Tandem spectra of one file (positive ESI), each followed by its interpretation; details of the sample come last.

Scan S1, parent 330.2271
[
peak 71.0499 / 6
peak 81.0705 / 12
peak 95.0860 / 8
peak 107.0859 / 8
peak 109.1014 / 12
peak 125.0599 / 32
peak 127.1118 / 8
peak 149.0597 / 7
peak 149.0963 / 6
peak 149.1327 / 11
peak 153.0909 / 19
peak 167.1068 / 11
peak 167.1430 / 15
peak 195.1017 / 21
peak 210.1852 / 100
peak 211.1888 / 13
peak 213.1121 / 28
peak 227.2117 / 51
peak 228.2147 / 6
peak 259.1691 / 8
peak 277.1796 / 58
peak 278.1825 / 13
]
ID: Tentative composition C17H32NO5+. Estimated probability 0.70. RT = 193 s.
Peaks:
- 277.1796 C17H25O3+
- 259.1691 C17H23O2+
- 213.1121 C11H17O4+
- 210.1852 C13H24NO+
- 167.1430 C11H19O+
- 167.1068 C10H15O2+
- 153.0909 C9H13O2+
- 149.1327 C11H17+
- 149.0963 C10H13O+
- 149.0597 C9H9O2+
- 127.1118 C8H15O+
- 125.0599 C7H9O2+
- 109.1014 C8H13+
- 107.0859 C8H11+
- 95.0860 C7H11+
- 81.0705 C6H9+
- 71.0499 C4H7O+

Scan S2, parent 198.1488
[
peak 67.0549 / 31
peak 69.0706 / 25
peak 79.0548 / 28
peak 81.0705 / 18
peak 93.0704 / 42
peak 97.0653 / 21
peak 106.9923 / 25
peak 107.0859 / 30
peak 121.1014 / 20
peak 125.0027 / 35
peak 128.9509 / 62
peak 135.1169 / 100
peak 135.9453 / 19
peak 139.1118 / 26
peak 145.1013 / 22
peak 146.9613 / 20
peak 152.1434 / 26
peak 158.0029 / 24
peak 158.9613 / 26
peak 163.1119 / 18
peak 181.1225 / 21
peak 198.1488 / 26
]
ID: Tentative composition C11H20NO2+. Estimated probability 0.88. RT = 193 s.
Peaks:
- 198.1488 C11H20NO2+ (precursor)
- 181.1225 C11H17O2+
- 163.1119 C11H15O+
- 152.1434 C10H18N+
- 145.1013 C11H13+
- 139.1118 C9H15O+
- 135.1169 C10H15+
- 121.1014 C9H13+
- 107.0859 C8H11+
- 97.0653 C6H9O+
- 93.0704 C7H9+
- 81.0705 C6H9+
- 79.0548 C6H7+
- 69.0706 C5H9+
- 67.0549 C5H7+

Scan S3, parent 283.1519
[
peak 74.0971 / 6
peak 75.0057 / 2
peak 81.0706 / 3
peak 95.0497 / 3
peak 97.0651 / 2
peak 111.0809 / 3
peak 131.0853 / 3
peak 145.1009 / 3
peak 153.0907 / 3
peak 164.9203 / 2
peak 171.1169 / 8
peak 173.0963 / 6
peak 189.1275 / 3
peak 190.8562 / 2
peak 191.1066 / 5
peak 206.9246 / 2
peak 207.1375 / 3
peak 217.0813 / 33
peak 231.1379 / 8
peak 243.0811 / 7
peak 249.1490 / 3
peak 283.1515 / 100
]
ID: Tentative composition C13H24NaO5+. Another ion of the same compound would help confirm this. RT = 193 s

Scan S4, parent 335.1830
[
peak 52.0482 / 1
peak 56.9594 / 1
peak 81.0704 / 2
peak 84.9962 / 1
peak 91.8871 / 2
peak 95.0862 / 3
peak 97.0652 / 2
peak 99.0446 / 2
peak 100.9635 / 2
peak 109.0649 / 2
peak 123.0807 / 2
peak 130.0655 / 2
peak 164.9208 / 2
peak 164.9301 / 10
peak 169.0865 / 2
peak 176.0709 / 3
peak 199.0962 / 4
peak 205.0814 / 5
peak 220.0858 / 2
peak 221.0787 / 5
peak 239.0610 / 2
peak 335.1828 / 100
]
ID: Tentative composition C17H28NaO5+. A better scan would help confirm this. RT = 195 s

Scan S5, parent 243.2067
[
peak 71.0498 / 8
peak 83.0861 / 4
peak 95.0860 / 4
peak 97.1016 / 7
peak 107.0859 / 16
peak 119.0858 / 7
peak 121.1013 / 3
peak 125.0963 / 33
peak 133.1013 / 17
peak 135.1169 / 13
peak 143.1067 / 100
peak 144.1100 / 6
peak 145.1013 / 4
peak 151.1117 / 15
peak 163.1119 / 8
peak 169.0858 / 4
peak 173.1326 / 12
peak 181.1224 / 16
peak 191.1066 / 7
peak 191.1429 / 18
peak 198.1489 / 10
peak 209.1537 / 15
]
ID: Tentative formulas, best first: C13H27N2O2+, score 0.52. The first would be C13H26N2O2 as [M+H]+. Assuming C13H27N2O2+: main product ions: 198.1489 C11H20NO2+, 151.1117 C10H15O+, 143.1067 C8H15O2+, 135.1169 C10H15+, 133.1013 C10H13+, 125.0963 C8H13O+, 119.0858 C9H11+, 107.0859 C8H11+, 97.1016 C7H13+, 95.0860 C7H11+, 71.0498 C4H7O+. RT = 195 s

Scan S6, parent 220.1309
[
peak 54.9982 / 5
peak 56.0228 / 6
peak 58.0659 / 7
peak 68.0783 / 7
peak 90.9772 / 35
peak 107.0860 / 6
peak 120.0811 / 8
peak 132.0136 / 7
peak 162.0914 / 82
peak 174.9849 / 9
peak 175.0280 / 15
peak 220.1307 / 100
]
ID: Likely inorganic or metal-containing ion. A better scan would help confirm this. Estimated probability 0.78. RT = 196 s

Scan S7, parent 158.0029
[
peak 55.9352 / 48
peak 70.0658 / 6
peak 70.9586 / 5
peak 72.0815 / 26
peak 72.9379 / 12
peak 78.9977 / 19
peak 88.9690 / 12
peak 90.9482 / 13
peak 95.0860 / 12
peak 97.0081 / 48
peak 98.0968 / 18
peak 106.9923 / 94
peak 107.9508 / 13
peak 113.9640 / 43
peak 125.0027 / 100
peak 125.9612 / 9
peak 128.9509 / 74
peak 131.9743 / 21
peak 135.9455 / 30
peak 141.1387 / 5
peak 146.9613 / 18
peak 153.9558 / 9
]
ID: No confident match or formula. RT = 196 s

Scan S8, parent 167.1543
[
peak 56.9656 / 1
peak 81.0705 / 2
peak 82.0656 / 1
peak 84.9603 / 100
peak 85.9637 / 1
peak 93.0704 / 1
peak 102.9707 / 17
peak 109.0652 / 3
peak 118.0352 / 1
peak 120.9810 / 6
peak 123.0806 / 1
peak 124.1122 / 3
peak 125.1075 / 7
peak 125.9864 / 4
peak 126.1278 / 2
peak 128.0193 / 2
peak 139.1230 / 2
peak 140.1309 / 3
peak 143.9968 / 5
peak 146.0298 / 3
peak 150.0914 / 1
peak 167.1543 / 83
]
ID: Tentative composition C10H19N2+. This spectrum alone may not be enough to confirm it. Much of the strong signal is not assigned to this ion. RT = 196 s

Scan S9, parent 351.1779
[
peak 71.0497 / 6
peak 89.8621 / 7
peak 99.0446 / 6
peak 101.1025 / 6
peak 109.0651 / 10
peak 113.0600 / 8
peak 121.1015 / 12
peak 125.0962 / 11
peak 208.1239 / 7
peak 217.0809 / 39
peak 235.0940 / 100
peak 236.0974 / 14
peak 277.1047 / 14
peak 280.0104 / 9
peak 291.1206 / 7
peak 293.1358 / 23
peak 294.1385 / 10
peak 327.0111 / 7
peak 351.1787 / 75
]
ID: Likely formula C17H28O6 ([M+Na]+, ion C17H28NaO6+). Estimated probability 0.83. RT = 197 s.
Peaks:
- 351.1787 C17H28NaO6+ (precursor)
- 293.1358 C14H22NaO5+
- 291.1206 C14H20NaO5+
- 277.1047 C13H18NaO5+
- 235.0940 C11H16NaO4+
- 125.0962 C8H13O+
- 121.1015 C9H13+
- 113.0600 C6H9O2+
- 109.0651 C7H9O+
- 99.0446 C5H7O2+
- 71.0497 C4H7O+

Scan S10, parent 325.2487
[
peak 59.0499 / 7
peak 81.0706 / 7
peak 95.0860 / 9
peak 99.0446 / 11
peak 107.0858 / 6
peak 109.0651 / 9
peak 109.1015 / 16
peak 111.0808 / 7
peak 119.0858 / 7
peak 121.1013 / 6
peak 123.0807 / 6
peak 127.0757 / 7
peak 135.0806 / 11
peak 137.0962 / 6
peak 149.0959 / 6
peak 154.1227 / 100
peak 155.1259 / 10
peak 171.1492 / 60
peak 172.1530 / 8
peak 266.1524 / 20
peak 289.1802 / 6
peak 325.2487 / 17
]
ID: Likely formula C18H32N2O3 ([M+H]+, ion C18H33N2O3+). Estimated probability 0.89. RT = 197 s.
Peaks:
- 325.2487 C18H33N2O3+ (precursor)
- 171.1492 C9H19N2O+
- 154.1227 C9H16NO+
- 149.0959 C10H13O+
- 137.0962 C9H13O+
- 135.0806 C9H11O+
- 127.0757 C7H11O2+
- 123.0807 C8H11O+
- 121.1013 C9H13+
- 119.0858 C9H11+
- 111.0808 C7H11O+
- 109.1015 C8H13+
- 109.0651 C7H9O+
- 107.0858 C8H11+
- 99.0446 C5H7O2+
- 95.0860 C7H11+
- 81.0706 C6H9+
- 59.0499 C3H7O+

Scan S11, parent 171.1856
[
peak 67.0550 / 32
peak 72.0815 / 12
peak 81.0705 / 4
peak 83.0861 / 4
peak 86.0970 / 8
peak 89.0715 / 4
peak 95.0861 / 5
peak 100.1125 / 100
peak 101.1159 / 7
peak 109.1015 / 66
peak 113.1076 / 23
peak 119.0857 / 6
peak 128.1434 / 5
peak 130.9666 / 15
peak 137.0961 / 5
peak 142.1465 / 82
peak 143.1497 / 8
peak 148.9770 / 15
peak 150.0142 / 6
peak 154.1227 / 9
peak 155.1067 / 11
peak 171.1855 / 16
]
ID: Likely formula C10H22N2 ([M+H]+, ion C10H23N2+). Estimated probability 0.84. RT = 199 s.
Peaks:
- 171.1855 C10H23N2+ (precursor)
- 128.1434 C8H18N+
- 113.1076 C6H13N2+
- 100.1125 C6H14N+
- 86.0970 C5H12N+
- 83.0861 C6H11+
- 72.0815 C4H10N+
- 67.0550 C5H7+

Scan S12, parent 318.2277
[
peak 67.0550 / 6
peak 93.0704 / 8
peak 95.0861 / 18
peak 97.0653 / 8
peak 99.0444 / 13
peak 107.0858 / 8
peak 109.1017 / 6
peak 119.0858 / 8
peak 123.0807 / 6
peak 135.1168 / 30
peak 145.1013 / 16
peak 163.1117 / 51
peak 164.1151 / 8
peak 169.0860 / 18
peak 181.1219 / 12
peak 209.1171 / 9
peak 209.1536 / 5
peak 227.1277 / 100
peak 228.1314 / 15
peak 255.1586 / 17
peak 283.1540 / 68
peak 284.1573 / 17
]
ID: Likely formula C16H28O5 ([M+NH4]+, ion C16H32NO5+). Much of the strong signal is not assigned to this ion. RT = 199 s

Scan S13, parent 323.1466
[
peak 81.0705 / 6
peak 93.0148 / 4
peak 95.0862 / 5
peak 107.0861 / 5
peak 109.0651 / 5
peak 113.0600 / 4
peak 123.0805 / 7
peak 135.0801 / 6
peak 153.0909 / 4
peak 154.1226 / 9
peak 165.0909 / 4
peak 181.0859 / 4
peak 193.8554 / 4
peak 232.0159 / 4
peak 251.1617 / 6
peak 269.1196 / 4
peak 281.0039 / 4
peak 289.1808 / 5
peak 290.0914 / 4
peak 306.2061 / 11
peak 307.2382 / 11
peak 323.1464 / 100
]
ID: Tentative composition C15H24NaO6+. A better scan would help confirm this. RT = 200 s

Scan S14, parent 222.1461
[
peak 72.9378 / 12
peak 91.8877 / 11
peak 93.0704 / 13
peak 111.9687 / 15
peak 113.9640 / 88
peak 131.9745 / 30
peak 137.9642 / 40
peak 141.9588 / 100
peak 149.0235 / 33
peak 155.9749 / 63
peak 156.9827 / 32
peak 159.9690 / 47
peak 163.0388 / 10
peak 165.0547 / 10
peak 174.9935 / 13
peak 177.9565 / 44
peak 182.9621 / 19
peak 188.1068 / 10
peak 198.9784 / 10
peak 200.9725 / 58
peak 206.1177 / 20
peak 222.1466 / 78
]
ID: Ion formula C11H21NNaO2+; adduct and structure open. Another ion of the same compound would help confirm this. Much of the strong signal is not assigned to this ion. RT = 203 s

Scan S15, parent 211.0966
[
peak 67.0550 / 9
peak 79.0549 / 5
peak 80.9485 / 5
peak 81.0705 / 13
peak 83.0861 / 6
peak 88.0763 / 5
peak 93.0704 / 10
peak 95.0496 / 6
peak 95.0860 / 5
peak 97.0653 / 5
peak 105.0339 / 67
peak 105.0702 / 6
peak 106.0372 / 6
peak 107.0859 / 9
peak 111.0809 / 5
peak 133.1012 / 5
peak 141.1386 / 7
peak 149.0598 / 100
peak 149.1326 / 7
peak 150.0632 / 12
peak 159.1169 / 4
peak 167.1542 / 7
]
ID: Tentatively 2-(2-Hydroxyethoxy)ethyl benzoate, O=C(OCCOCCO)c1ccccc1 (C11H14O4, [M+H]+). Class: Benzene and substituted derivatives. Estimated probability 0.65. RT = 204 s.
Peaks:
- 149.0598 C9H9O2+
- 133.1012 C10H13+
- 111.0809 C7H11O+
- 107.0859 C8H11+
- 105.0702 C8H9+
- 105.0339 C7H5O+
- 97.0653 C6H9O+
- 95.0860 C7H11+
- 95.0496 C6H7O+
- 93.0704 C7H9+
- 83.0861 C6H11+
- 81.0705 C6H9+
- 79.0549 C6H7+
- 67.0550 C5H7+
Possible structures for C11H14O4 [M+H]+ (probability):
- 0.65 2-(2-Hydroxyethoxy)ethyl benzoate, O=C(OCCOCCO)c1ccccc1
- 0.35 other

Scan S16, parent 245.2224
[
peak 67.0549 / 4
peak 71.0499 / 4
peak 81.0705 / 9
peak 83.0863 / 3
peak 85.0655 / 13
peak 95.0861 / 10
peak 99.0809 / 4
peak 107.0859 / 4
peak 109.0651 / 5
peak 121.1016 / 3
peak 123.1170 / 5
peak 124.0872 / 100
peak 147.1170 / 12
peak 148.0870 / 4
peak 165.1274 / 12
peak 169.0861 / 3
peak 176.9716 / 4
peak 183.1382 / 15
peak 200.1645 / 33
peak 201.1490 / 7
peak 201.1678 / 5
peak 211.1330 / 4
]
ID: Mass differences fit C2H7N to 200.1645. RT = 205 s

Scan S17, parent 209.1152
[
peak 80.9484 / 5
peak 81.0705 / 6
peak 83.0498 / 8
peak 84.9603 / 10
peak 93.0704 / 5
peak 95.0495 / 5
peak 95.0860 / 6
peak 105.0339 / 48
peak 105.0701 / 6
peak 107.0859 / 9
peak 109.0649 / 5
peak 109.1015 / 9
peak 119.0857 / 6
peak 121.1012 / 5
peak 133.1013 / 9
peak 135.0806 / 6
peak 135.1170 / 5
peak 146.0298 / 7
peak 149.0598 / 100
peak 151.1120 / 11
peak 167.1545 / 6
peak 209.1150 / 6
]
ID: Tentative composition C10H18NaO3+. This spectrum alone may not be enough to confirm it. Much of the strong signal is not assigned to this ion. RT = 206 s

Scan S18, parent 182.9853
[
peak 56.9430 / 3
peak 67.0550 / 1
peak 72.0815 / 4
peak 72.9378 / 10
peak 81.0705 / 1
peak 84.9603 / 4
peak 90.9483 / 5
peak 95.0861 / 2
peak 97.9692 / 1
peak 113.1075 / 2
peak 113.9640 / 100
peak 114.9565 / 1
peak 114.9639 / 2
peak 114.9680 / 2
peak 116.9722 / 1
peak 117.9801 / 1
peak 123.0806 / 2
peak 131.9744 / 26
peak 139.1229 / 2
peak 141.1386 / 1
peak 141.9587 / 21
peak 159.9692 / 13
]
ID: Likely inorganic or metal-containing ion. Estimated probability 0.80. RT = 210 s

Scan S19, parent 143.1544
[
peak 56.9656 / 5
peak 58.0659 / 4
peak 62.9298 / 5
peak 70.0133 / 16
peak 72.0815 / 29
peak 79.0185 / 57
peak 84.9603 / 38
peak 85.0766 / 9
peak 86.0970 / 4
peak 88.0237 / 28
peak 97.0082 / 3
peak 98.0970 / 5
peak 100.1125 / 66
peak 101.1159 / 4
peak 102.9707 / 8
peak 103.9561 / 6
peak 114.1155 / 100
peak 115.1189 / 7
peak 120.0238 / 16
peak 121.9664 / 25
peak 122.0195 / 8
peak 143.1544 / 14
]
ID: Likely formula C8H18N2 ([M+H]+, ion C8H19N2+). Estimated probability 0.81. RT = 211 s.
Peaks:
- 143.1544 C8H19N2+ (precursor)
- 100.1125 C6H14N+
- 98.0970 C6H12N+
- 86.0970 C5H12N+
- 85.0766 C4H9N2+
- 72.0815 C4H10N+

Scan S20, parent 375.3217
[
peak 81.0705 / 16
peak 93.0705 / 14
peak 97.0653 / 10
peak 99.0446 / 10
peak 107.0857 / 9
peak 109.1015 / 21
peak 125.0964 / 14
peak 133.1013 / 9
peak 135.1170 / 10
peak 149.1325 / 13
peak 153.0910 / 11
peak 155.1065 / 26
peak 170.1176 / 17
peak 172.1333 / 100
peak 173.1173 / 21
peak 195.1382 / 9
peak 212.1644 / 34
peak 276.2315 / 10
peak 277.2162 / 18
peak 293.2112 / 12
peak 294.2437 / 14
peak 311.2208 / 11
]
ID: Tentative formulas, best first: C20H43N2O4+, score 0.49. Small ions: 173.1173 C9H17O3+, 172.1333 C9H18NO2+, 170.1176 C9H16NO2+, 149.1325 C11H17+, 135.1170 C10H15+, 133.1013 C10H13+, 125.0964 C8H13O+, 109.1015 C8H13+, 107.0857 C8H11+, 99.0446 C5H7O2+, 97.0653 C6H9O+, 93.0705 C7H9+, 81.0705 C6H9+. RT = 212 s

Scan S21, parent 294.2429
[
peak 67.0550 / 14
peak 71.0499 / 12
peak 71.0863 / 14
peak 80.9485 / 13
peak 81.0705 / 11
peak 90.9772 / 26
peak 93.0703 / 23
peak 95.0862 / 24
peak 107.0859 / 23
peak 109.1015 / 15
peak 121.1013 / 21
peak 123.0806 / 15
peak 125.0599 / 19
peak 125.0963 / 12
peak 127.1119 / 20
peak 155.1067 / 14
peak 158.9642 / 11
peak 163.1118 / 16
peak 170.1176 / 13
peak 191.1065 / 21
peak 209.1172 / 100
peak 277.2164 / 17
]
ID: Ion formula C18H32NO2+; adduct and structure open. Estimated probability 0.92. RT = 212 s.
Peaks:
- 277.2164 C18H29O2+
- 170.1176 C9H16NO2+
- 163.1118 C11H15O+
- 155.1067 C9H15O2+
- 127.1119 C8H15O+
- 125.0963 C8H13O+
- 125.0599 C7H9O2+
- 123.0806 C8H11O+
- 121.1013 C9H13+
- 109.1015 C8H13+
- 107.0859 C8H11+
- 95.0862 C7H11+
- 93.0703 C7H9+
- 81.0705 C6H9+
- 71.0863 C5H11+
- 71.0499 C4H7O+
- 67.0550 C5H7+

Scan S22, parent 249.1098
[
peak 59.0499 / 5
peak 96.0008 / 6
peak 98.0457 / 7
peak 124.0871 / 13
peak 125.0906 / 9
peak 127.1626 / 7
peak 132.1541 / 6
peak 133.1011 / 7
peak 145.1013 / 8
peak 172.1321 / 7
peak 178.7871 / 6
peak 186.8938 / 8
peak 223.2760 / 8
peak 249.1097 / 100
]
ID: Tentative composition C12H18NaO4+. A better scan would help confirm this. RT = 213 s

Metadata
Source: Homo sapiens
MS platform: Q Exactive
Study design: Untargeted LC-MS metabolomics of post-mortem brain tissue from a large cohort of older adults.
Material: brain tissue
Dataset: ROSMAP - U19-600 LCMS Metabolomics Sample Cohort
